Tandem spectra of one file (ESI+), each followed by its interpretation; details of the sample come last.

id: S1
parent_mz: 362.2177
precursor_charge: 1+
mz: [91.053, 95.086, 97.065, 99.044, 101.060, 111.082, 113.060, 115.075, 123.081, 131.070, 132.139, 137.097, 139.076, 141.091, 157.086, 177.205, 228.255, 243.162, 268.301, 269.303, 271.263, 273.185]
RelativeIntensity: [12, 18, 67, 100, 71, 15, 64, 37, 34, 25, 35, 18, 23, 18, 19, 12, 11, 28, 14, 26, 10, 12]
Small ions: 157.086 C8H13O3+, 141.091 C8H13O2+, 139.076 C8H11O2+, 137.097 C9H13O+, 132.139 C7H18NO+, 123.081 C8H11O+, 95.086 C7H11+. Eluted at 9.1 min.

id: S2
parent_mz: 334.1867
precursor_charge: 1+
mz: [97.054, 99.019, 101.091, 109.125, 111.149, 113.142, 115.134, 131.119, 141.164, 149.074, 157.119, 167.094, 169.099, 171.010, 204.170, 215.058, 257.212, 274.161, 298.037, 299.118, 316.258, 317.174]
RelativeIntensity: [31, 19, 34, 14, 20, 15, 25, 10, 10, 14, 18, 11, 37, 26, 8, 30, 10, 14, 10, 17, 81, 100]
Small ions: 141.164 C10H21+, 131.119 C6H15N2O+, 99.019 C3H3N2O2+. Eluted at 9.0 min.

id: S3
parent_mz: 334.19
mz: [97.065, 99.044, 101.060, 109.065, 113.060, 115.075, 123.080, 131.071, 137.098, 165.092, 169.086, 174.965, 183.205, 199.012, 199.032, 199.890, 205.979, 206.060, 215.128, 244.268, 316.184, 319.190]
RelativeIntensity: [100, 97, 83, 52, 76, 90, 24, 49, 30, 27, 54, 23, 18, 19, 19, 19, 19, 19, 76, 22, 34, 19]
Small ions: 131.071 C6H11O3+. Eluted at 8.8 min.

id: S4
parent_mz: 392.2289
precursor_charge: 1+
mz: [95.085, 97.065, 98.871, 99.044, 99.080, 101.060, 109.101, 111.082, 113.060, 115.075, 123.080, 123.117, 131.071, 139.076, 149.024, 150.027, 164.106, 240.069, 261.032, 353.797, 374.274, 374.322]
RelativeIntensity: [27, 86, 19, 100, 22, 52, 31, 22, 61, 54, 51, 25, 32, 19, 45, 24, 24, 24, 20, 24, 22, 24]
Small ions: 139.076 C8H11O2+, 131.071 C6H11O3+, 123.117 C9H15+, 109.101 C8H13+, 95.085 C7H11+. Eluted at 8.7 min.

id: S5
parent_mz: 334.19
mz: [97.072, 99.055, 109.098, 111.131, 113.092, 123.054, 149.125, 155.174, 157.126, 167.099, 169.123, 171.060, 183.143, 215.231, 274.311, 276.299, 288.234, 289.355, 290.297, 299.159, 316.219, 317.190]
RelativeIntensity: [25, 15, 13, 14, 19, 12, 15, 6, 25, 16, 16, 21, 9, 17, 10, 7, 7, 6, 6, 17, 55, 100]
Small ions: 169.123 C10H17O2+, 99.055 C4H7N2O+. Eluted at 8.8 min.

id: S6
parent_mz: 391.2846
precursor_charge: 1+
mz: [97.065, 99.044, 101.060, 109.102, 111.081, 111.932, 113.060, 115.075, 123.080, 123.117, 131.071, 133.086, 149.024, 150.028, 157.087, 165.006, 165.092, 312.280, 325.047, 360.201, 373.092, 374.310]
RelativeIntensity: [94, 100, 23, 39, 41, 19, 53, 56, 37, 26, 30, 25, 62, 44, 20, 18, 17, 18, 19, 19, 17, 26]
Small ions: 165.092 C10H13O2+, 123.117 C9H15+, 109.102 C8H13+. Eluted at 9.0 min.

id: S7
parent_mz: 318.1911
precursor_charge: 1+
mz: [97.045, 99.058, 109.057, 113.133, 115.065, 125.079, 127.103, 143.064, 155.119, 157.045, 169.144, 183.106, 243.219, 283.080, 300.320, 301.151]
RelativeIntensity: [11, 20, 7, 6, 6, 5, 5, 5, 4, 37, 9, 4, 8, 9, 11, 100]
Small ions: 169.144 C8H17N4+, 113.133 C8H17+. Eluted at 9.2 min.

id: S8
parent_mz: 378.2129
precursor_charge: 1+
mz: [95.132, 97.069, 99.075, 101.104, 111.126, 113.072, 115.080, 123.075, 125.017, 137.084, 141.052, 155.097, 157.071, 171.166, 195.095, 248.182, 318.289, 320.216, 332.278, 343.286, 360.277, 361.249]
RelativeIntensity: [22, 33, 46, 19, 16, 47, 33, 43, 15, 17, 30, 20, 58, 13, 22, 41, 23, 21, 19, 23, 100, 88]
Unassigned. Eluted at 9.4 min.

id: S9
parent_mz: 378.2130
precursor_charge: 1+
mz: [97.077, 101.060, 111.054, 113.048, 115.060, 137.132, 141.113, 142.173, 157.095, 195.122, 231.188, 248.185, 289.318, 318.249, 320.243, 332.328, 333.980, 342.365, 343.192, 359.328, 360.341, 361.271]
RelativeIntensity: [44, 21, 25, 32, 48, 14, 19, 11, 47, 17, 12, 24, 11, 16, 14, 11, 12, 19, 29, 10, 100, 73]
Small ions: 141.113 C6H13N4+, 137.132 C10H17+, 101.060 C5H9O2+. Eluted at 8.9 min.

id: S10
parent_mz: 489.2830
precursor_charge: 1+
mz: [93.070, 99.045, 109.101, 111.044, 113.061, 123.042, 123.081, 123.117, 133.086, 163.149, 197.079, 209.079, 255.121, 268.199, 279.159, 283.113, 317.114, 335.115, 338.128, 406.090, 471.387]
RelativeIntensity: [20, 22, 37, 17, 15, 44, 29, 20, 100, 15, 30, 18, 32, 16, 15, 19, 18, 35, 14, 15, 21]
Small ions: 163.149 C12H19+, 123.117 C9H15+, 123.081 C8H11O+, 113.061 C6H9O2+, 109.101 C8H13+, 99.045 C5H7O2+, 93.070 C7H9+. Eluted at 9.2 min.

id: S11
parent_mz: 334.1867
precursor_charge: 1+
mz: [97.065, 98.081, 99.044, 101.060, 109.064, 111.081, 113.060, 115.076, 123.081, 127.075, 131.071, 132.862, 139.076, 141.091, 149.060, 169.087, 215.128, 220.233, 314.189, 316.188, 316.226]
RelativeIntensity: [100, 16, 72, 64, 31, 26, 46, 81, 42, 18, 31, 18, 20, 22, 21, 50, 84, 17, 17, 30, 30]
Small ions: 123.081 C8H11O+, 111.081 C7H11O+. Eluted at 9.0 min.

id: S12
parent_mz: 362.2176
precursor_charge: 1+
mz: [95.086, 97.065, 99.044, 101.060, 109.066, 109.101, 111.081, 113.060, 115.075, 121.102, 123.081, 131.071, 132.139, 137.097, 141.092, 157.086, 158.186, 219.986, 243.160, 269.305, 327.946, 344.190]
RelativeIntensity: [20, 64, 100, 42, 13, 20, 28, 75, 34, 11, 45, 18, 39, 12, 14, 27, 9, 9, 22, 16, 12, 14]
Small ions: 137.097 C9H13O+, 132.139 C7H18NO+, 131.071 C6H11O3+, 121.102 C9H13+, 109.101 C8H13+, 95.086 C7H11+. Eluted at 8.8 min.

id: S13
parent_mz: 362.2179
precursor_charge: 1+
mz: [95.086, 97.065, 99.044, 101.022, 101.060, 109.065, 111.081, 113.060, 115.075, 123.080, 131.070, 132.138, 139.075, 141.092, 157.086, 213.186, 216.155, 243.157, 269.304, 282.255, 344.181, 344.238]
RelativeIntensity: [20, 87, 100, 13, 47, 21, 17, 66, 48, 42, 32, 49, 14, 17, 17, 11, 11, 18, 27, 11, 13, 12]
Small ions: 141.092 C8H13O2+, 132.138 C7H18NO+, 95.086 C7H11+. Eluted at 9.3 min.

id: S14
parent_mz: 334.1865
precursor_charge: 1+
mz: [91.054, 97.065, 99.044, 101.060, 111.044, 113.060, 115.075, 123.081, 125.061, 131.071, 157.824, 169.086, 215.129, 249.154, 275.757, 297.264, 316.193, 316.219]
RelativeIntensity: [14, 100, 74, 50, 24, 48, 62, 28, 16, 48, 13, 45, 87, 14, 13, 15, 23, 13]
Small ions: 131.071 C6H11O3+, 91.054 C7H7+. Eluted at 9.1 min.

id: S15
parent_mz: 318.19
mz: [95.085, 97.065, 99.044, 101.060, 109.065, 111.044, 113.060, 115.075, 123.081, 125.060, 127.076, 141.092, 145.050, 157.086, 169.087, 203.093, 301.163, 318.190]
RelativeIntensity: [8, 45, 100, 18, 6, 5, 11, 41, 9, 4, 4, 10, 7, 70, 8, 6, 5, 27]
Small ions: 141.092 C8H13O2+, 95.085 C7H11+. Eluted at 9.3 min.

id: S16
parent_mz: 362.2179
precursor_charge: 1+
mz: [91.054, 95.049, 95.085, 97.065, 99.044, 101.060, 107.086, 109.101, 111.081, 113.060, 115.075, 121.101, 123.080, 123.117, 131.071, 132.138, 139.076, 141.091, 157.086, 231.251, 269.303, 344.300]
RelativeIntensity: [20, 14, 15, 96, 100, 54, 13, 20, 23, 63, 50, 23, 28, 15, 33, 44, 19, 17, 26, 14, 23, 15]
Small ions: 141.091 C8H13O2+, 139.076 C8H11O2+, 132.138 C7H18NO+, 123.117 C9H15+, 121.101 C9H13+, 109.101 C8H13+, 107.086 C8H11+, 95.085 C7H11+, 91.054 C7H7+. Possible markers: 91.054 (benzyl or tropylium). Eluted at 8.9 min.

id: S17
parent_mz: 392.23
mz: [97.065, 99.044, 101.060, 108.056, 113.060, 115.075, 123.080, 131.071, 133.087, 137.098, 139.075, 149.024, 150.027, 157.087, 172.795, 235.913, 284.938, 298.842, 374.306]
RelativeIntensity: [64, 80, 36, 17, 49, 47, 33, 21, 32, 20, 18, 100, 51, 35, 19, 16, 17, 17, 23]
Small ions: 157.087 C8H13O3+, 133.087 C6H13O3+, 131.071 C6H11O3+. Possible markers: 133.087 (polyethylene glycol unit). Eluted at 9.4 min.

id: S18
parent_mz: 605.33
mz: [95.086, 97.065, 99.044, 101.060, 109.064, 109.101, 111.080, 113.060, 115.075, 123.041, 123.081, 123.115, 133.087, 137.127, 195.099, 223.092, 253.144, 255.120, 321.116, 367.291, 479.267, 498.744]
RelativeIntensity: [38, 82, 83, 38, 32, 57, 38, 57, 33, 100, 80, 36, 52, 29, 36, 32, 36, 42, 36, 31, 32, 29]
Small ions: 133.087 C6H13O3+, 109.101 C8H13+, 101.060 C5H9O2+, 95.086 C7H11+. Possible markers: 133.087 (polyethylene glycol unit). Eluted at 8.9 min.

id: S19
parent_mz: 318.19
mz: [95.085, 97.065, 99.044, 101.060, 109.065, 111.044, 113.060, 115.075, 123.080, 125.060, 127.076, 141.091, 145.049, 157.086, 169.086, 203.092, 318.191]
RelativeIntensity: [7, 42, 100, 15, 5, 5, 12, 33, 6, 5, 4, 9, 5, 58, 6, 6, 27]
Small ions: 109.065 C7H9O+, 95.085 C7H11+. Eluted at 9.0 min.

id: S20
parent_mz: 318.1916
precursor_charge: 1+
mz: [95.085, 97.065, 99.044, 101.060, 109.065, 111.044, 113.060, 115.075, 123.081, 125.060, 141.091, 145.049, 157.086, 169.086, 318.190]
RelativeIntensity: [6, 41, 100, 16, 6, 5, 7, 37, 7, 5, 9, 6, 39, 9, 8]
Small ions: 95.085 C7H11+. Eluted at 8.7 min.

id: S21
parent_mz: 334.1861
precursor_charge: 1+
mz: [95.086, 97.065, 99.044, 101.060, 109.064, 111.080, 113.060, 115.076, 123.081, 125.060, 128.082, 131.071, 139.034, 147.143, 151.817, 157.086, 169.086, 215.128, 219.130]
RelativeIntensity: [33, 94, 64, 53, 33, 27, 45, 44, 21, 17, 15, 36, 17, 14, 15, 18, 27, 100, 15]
Small ions: 131.071 C6H11O3+, 125.060 C7H9O2+, 123.081 C8H11O+, 95.086 C7H11+. Eluted at 9.3 min.

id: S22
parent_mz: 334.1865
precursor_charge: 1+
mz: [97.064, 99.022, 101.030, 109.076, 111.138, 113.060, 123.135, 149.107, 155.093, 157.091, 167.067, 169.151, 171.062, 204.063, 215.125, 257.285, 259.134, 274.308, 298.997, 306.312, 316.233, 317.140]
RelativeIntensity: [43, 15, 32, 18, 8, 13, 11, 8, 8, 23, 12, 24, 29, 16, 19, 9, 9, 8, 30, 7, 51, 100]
Small ions: 149.107 C9H13N2+, 109.076 C6H9N2+. Eluted at 9.1 min.

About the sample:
MS platform: LTQ Velos ETD
Run type: blank
Method: LC-MS/MS lipidomics positive mode
Project: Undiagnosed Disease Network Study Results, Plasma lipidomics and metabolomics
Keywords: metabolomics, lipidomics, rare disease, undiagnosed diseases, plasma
